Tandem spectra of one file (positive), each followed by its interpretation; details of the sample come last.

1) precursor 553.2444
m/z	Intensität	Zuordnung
423.2390	3
493.1071	18
494.1829	4
495.1656	100	C28H23N4O5+ (loss of C4H10)
522.5088	3
534.5510	4
535.3790	17
544.2642	4
Annotation?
Best ion formula, uncertain: C32H33N4O5+. (p = 0.58). Retention time: 5.3 min.

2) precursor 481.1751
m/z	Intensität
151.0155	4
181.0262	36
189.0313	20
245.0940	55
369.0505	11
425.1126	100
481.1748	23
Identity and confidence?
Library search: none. Formula candidates: C20H35O9P2+ (score 0.40, explains 97%); C25H31NaO6P+ (score 0.19, explains 97%). Mass differences fit C4H8 to 425.1126. Retention time: 5.3 min.

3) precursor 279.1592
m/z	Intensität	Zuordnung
149.0235	100	C8H5O3+
260.8608	4
261.2259	3
What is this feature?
[M+H]+ of C16H22O4; a weak lead is Dibutyl phthalate, CCCCOC(=O)c1ccccc1C(=O)OCCCC or something close to it. Class: Benzene and substituted derivatives. (p = 0.51). Retention time: 5.3 min.
Structure candidates for C16H22O4 [M+H]+, most likely first: Dibutyl phthalate, CCCCOC(=O)c1ccccc1C(=O)OCCCC, p=51%; Diisobutyl phthalate, CC(C)COC(=O)c1ccccc1C(=O)OCC(C)C, p=7%; MEHP, CCCCC(CC)COC(=O)c1ccccc1C(=O)O, p=5%; not listed, p=37%

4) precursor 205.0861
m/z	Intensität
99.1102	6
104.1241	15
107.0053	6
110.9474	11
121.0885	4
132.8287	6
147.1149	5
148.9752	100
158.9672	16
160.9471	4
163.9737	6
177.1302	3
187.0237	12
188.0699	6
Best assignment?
Best ion formula, uncertain: C12H13O3+. This scan alone may not settle the call. Some main peaks are unassigned, so the spectrum may be mixed. Retention time: 5.6 min.

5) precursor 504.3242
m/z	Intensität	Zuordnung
319.1087	7	C17H20O4P+
375.1721	100	C21H28O4P+
431.2351	70	C25H36O4P+ (loss of C4H11N)
487.2972	17	C29H44O4P+ (loss of NH3)
Identity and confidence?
Best ion formula, uncertain: C29H47NO4P+. (p = 0.59). Retention time: 5.6 min.
Structure candidates for C29H43O4P [M+NH4]+, most likely first: CC(C)(C)c1cc2c(c(C(C)(C)C)c1)OP(=O)(O)Oc1c(cc(C(C)(C)C)cc1C(C)(C)C)C2, p=47%; not listed, p=53%

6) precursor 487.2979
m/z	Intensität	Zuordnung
319.1097	18	C17H20O4P+
375.1723	100	C21H28O4P+
431.2353	16	C25H36O4P+ (loss of C4H8)
What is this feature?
[M+H]+ of C29H43O4P; best candidate, uncertain: CC(C)(C)c1cc2c(c(C(C)(C)C)c1)OP(=O)(O)Oc1c(cc(C(C)(C)C)cc1C(C)(C)C)C2. Class: Organic phosphoric acids and derivatives. (p = 0.54). Retention time: 6.1 min.
Structure candidates for C29H43O4P [M+H]+, most likely first: CC(C)(C)c1cc2c(c(C(C)(C)C)c1)OP(=O)(O)Oc1c(cc(C(C)(C)C)cc1C(C)(C)C)C2, p=54%; CC(C)(C)c1ccc2c(C(C)(C)C)c1Cc1c(C(C)(C)C)ccc(c1C(C)(C)C)OP(=O)(O)O2, p=4%; COP1(=O)Oc2c(cc(C(C)(C)C)cc2C(C)(C)C)-c2cc(C(C)(C)C)cc(C(C)(C)C)c2O1, p=4%; CC(C)(C)c1cc2c(c(C(C)(C)C)c1)Cc1c(cc(C(C)(C)C)cc1C(C)(C)C)OP(=O)(O)O2, p=4%; not listed, p=34%

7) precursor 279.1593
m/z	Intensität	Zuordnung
95.0854	3
119.0856	5	C9H11+
149.0235	100	C8H5O3+
Identity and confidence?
[M+H]+ of C16H22O4; a weak lead is Dibutyl phthalate, CCCCOC(=O)c1ccccc1C(=O)OCCCC or something close to it. Class: Benzene and substituted derivatives. (p = 0.51). Retention time: 6.1 min.
Structure candidates for C16H22O4 [M+H]+, most likely first: Dibutyl phthalate, CCCCOC(=O)c1ccccc1C(=O)OCCCC, p=51%; Diisobutyl phthalate, CC(C)COC(=O)c1ccccc1C(=O)OCC(C)C, p=7%; MEHP, CCCCC(CC)COC(=O)c1ccccc1C(=O)O, p=5%; not listed, p=37%

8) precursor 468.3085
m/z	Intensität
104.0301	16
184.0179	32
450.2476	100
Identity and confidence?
Ion formula C22H47NO7P+; adduct and structure open. This scan alone may not settle the call. Some main peaks are unassigned, so the spectrum may be mixed. Retention time: 6.3 min.

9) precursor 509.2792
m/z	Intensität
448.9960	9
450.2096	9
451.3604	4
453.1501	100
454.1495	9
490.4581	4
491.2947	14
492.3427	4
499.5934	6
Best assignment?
Best ion formula, uncertain: C29H43NaO4P+. This ion alone may not settle the call. Retention time: 6.3 min.

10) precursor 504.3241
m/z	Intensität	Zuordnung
95.0852	4
319.1088	7	C17H20O4P+
343.1301	5
375.1719	100	C21H28O4P+
431.2348	66	C25H36O4P+ (loss of C4H11N)
467.3878	5
468.3909	4
485.3982	7
486.4002	4
487.2973	14	C29H44O4P+ (loss of NH3)
Best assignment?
Best ion formula, uncertain: C29H47NO4P+. (p = 0.59). Retention time: 6.4 min.
Structure candidates for C29H43O4P [M+NH4]+, most likely first: CC(C)(C)c1cc2c(c(C(C)(C)C)c1)OP(=O)(O)Oc1c(cc(C(C)(C)C)cc1C(C)(C)C)C2, p=47%; not listed, p=53%

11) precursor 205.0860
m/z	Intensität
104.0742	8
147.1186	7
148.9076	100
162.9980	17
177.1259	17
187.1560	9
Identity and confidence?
Best ion formula, uncertain: C12H13O3+. This scan alone may not settle the call. Some main peaks are unassigned, so the spectrum may be mixed. Retention time: 6.5 min.

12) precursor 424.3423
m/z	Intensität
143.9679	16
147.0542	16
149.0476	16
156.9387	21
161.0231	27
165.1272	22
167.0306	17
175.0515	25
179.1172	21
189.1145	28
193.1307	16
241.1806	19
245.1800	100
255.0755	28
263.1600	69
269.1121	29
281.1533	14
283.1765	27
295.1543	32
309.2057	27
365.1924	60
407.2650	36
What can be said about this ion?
Best ion formula, uncertain: C25H46NO4+. This scan alone may not settle the call. Some main peaks are unassigned, so the spectrum may be mixed. Retention time: 6.7 min.

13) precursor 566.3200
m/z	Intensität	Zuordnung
104.1069	36	C5H14NO+
146.9821	5	C2H5NaO4P+
507.2484	100	C25H41NaO7P+ (loss of C3H9N)
566.3223	12	C28H50NNaO7P+ precursor
Which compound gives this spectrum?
Likely the lipid LPC 20:4 (C28H50NO7P, [M+Na]+). (p = 0.89). Retention time: 6.7 min.

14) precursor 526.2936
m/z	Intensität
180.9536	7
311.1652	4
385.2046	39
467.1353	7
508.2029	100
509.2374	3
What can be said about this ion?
Best ion formula, uncertain: C30H36N7O2+. This scan alone may not settle the call. Some main peaks are unassigned, so the spectrum may be mixed. Retention time: 6.8 min.

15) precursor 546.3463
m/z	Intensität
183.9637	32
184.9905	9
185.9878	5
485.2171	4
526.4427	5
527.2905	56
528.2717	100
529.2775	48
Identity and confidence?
Best ion formula, uncertain: C28H51NO7P+. The selected precursor is its M+2 isotope peak. Retention time: 6.9 min.

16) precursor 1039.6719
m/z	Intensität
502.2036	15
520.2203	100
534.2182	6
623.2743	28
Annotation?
Best ion formula, uncertain: C52H101N2O14P2+. This scan alone may not settle the call. Some main peaks are unassigned, so the spectrum may be mixed. Retention time: 6.9 min.

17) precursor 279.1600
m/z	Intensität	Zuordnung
104.1070	4
149.0235	100	C8H5O3+
184.0736	5
240.1000	8
Best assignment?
[M+H]+ of C16H22O4; a weak lead is Dibutyl phthalate, CCCCOC(=O)c1ccccc1C(=O)OCCCC or something close to it. Class: Benzene and substituted derivatives. (p = 0.51). Retention time: 7.0 min.
Structure candidates for C16H22O4 [M+H]+, most likely first: Dibutyl phthalate, CCCCOC(=O)c1ccccc1C(=O)OCCCC, p=51%; Diisobutyl phthalate, CC(C)COC(=O)c1ccccc1C(=O)OCC(C)C, p=7%; MEHP, CCCCC(CC)COC(=O)c1ccccc1C(=O)O, p=5%; not listed, p=37%

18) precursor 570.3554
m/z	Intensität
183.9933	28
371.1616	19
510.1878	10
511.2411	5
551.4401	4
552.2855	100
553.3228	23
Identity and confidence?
Best ion formula, uncertain: C30H53NO7P+. This scan alone may not settle the call. Some main peaks are unassigned, so the spectrum may be mixed. Retention time: 7.0 min.

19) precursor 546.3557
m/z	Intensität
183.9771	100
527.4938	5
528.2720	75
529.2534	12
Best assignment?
Best ion formula, uncertain: C28H53NO7P+. This scan alone may not settle the call. (p = 0.70). Retention time: 7.0 min.

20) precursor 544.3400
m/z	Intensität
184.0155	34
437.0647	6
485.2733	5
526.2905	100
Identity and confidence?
Ion formula C28H51NO7P+; adduct and structure open. This scan alone may not settle the call. Some main peaks are unassigned, so the spectrum may be mixed. Retention time: 7.2 min.

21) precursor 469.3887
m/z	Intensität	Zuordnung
95.0854	7	C7H11+
97.1010	8	C7H13+
109.1011	12	C8H13+
123.1167	6	C9H15+
125.0964	5	C8H13O+
133.0860	8
133.1011	6	C10H13+
135.1171	6	C10H15+
139.1116	5	C9H15O+
149.1322	7	C11H17+
153.1278	6	C10H17O+
161.1328	5	C12H17+
163.0154	10
189.1642	5	C14H21+
245.2262	6	C18H29+
246.1590	8
263.2368	7	C18H31O+
291.2318	28
397.3472	18	C28H45O+ (loss of H8O4)
405.3717	5	C27H49O2+ (loss of CH2O2 + H2O)
415.3570	100	C28H47O2+ (loss of 3 H2O)
433.3681	26	C28H49O3+ (loss of 2 H2O)
What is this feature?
C28H53O5+; most likely C28H52O5 as [M+H]+. No structure assigned. (p = 0.70). Retention time: 7.2 min.

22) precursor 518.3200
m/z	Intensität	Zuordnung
146.9820	57	C2H5NaO4P+
313.2742	36	C19H37O3+
459.2487	100	C21H41NaO7P+ (loss of C3H9N)
518.3221	36	C24H50NNaO7P+ precursor
Identity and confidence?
A weak lead: LPC 16:0, C24H50NO7P, [M+Na]+. (p = 0.64). Retention time: 7.2 min.

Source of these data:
Organism or sample type: Homo sapiens
Instrument: LTQ Velos ETD
Material: blood plasma
Method: LC-MS/MS lipidomics positive mode
Clinical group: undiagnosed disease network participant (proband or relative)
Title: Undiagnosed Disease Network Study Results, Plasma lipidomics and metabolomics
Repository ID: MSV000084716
